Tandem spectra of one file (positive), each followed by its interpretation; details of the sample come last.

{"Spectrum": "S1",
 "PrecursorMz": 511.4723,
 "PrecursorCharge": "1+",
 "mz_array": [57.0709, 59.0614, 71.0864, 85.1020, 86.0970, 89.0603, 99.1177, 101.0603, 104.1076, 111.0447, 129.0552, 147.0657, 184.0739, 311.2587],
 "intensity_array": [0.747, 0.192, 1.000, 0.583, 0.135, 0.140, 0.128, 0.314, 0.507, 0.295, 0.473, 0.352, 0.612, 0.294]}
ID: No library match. No confident formula. By mass alone: 104.1076 C5H14NO+, 99.1177 C7H15+, 89.0603 C4H9O2+, 86.0970 C5H12N+, 85.1020 C6H13+, 71.0864 C5H11+, 59.0614 C2H7N2+, 57.0709 C4H9+. Commonly read as 104.1076 (choline), though other structures fit. Retention time: 282 s.

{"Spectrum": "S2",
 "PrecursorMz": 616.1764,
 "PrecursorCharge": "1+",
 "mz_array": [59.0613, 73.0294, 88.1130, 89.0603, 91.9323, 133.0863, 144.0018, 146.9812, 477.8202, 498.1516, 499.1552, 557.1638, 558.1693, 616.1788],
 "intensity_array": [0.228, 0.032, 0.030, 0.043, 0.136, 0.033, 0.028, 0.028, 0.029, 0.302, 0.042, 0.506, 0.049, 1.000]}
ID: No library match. No confident formula. By mass alone: 89.0603 C4H9O2+, 88.1130 C5H14N+, 73.0294 C3H5O2+, 59.0613 C2H7N2+. Retention time: 284 s.

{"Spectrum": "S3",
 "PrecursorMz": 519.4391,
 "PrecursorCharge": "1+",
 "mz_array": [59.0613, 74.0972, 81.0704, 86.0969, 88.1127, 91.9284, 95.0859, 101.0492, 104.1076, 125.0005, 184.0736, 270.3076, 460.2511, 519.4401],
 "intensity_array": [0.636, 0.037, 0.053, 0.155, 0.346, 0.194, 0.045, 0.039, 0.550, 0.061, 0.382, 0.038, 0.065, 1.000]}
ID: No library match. No confident formula. By mass alone: 104.1076 C5H14NO+, 95.0859 C7H11+, 88.1127 C5H14N+, 86.0969 C5H12N+, 81.0704 C6H9+, 74.0972 C4H12N+, 59.0613 C2H7N2+. Commonly read as 104.1076 (choline), though other structures fit. Retention time: 284 s.

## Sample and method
Organism or sample type: Homo sapiens
Instrument: Q-Exactive
Preparation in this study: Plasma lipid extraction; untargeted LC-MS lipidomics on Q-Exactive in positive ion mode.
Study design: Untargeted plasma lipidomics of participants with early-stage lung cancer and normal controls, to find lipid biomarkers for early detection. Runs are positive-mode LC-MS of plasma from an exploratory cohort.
Clinical group: normal control
Method: positive mode LC-MS, Q-Exactive
Material: plasma
Study: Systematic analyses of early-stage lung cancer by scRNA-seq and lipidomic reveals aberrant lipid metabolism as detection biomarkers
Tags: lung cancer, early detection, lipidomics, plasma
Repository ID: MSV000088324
